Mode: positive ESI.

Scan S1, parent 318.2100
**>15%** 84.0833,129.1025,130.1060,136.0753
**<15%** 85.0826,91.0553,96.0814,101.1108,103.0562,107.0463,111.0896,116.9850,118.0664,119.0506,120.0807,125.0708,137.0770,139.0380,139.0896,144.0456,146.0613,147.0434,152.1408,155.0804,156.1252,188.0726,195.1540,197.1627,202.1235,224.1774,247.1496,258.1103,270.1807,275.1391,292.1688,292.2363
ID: Low-mass fragments fit 118.0664 C8H8N+, 96.0814 C6H10N+, 91.0553 C7H7+. Observed at 4.9 min.

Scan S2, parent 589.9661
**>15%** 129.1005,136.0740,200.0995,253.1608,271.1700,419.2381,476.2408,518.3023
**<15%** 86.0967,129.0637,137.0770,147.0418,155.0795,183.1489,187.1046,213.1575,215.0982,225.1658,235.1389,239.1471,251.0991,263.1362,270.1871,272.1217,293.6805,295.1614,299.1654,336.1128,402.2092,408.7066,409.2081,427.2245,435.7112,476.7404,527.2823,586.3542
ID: Low-mass fragments fit 86.0967 C5H12N+. Observed at 5.0 min.

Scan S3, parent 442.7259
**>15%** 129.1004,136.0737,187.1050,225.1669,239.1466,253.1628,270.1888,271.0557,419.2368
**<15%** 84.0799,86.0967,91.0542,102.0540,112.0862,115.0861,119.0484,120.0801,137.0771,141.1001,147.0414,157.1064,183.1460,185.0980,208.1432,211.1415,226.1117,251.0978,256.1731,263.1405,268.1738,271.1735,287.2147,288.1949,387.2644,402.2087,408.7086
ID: Low-mass fragments fit 115.0861 C5H11N2O+, 102.0540 C4H8NO2+, 91.0542 C7H7+, 86.0967 C5H12N+, 84.0799 C5H10N+. Observed at 5.0 min.

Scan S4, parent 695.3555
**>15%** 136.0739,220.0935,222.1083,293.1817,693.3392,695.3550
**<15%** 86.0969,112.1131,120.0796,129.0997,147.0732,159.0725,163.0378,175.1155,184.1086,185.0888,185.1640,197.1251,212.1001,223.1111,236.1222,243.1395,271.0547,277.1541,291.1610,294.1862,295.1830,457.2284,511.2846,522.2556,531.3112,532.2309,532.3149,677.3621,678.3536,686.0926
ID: Low-mass fragments fit 112.1131 C7H14N+, 86.0969 C5H12N+. Observed at 5.0 min.

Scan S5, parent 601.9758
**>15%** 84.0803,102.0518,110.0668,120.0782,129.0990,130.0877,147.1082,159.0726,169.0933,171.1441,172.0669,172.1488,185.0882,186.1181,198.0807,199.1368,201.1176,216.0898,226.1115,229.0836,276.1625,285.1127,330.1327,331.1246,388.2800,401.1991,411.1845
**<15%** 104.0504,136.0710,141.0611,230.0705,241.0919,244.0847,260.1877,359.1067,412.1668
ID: Low-mass fragments fit 104.0504 C7H6N+, 84.0803 C5H10N+. Observed at 5.0 min.

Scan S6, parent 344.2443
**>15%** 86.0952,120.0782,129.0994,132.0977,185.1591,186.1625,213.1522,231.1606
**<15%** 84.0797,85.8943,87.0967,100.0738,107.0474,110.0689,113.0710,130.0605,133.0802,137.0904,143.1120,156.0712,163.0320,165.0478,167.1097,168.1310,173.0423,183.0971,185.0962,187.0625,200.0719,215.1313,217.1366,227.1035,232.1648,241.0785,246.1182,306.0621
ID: Low-mass fragments fit 113.0710 C5H9N2O+, 84.0797 C5H10N+. Observed at 5.0 min.

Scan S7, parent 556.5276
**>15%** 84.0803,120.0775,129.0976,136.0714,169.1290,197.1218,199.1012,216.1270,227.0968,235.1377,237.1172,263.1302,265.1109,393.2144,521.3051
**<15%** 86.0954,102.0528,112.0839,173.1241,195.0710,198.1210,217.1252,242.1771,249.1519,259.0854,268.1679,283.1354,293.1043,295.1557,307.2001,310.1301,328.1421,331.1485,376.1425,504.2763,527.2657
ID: Low-mass fragments fit 86.0954 C5H12N+, 84.0803 C5H10N+. Observed at 5.0 min.

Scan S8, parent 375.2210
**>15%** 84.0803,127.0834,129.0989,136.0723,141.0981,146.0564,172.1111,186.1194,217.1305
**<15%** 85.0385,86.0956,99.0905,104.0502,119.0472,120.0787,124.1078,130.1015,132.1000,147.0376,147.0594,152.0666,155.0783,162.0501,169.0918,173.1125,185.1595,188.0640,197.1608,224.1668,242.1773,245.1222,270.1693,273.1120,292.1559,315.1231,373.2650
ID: Low-mass fragments fit 104.0502 C7H6N+, 99.0905 C5H11N2+, 86.0956 C5H12N+, 85.0385 C3H5N2O+, 84.0803 C5H10N+. Observed at 5.0 min.

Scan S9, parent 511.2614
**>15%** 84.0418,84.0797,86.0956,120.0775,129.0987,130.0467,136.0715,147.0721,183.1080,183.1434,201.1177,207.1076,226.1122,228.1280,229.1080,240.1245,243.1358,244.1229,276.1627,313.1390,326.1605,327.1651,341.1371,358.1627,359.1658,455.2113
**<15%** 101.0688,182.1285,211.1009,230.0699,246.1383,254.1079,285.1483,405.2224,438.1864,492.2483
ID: Low-mass fragments fit 86.0956 C5H12N+, 84.0797 C5H10N+. Observed at 5.0 min.

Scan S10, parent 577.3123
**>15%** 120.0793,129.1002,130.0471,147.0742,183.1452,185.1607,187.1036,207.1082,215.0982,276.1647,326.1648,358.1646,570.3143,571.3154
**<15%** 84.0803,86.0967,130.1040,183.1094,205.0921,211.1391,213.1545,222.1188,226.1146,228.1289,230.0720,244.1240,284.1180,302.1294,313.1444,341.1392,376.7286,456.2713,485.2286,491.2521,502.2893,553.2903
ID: Low-mass fragments fit 86.0967 C5H12N+, 84.0803 C5H10N+. Observed at 5.1 min.

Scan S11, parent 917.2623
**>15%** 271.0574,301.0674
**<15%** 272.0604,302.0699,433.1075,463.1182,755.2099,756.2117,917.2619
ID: Ion formula probably C39H49O25+. Observed at 5.1 min.

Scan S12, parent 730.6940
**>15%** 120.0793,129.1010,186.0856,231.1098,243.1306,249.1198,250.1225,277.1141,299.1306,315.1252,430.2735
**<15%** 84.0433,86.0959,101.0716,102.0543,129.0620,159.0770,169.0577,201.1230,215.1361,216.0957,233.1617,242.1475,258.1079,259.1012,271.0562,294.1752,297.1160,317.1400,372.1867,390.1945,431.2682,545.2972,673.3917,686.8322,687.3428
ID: Low-mass fragments fit 102.0543 C4H8NO2+, 101.0716 C4H9N2O+, 86.0959 C5H12N+. Observed at 5.1 min.

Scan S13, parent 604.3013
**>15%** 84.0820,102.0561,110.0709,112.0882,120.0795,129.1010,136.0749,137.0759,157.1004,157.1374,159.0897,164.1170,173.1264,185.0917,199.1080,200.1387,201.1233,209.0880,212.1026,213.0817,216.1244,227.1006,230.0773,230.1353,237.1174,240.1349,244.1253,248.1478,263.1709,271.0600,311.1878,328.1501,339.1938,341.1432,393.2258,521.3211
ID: Low-mass fragments fit 102.0561 C4H8NO2+, 84.0820 C5H10N+. Observed at 5.1 min.

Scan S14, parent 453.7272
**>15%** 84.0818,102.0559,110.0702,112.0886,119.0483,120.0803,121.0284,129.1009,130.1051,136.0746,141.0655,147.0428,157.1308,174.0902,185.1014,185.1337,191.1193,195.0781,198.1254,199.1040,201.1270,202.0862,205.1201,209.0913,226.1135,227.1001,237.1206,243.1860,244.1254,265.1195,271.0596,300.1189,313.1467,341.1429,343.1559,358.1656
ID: Low-mass fragments fit 102.0559 C4H8NO2+, 84.0818 C5H10N+. Observed at 5.1 min.

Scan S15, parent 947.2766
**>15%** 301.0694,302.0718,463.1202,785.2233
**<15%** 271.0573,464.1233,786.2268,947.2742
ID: Tentatively COc1cc(C=CC(=O)OC2C(C)OC(OCC3OC(Oc4cc5c(OC6OC(CO)C(O)C(O)C6O)cc(O)cc5[o+]c4-c4ccc(O)c(OC)c4)C(O)C(O)C3O)C(O)C2O)ccc1O or a related isomer (C44H51O23, [M]+). Likely class: Flavonoids. (p = 0.53). Observed at 5.1 min.
Ranked candidates for C44H51O23 [M]+: COc1cc(C=CC(=O)OC2C(C)OC(OCC3OC(Oc4cc5c(OC6OC(CO)C(O)C(O)C6O)cc(O)cc5[o+]c4-c4ccc(O)c(OC)c4)C(O)C(O)C3O)C(O)C2O)ccc1O (0.16) | something else (0.84)
Peaks: 301.0694 = C16H13O6+ | 463.1202 = C29H19O6+ | 947.2742 = C44H51O23+ precursor

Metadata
Species: Solanum tuberosum
MS platform: maXis Impact
Method: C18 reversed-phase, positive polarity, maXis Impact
Flesh color: Red
Strain: All Red
Treatment: Baked
Material: potato tuber
Data set: Potato Metabolites - C18-LC-MS/MS - Positive Polarity
MassIVE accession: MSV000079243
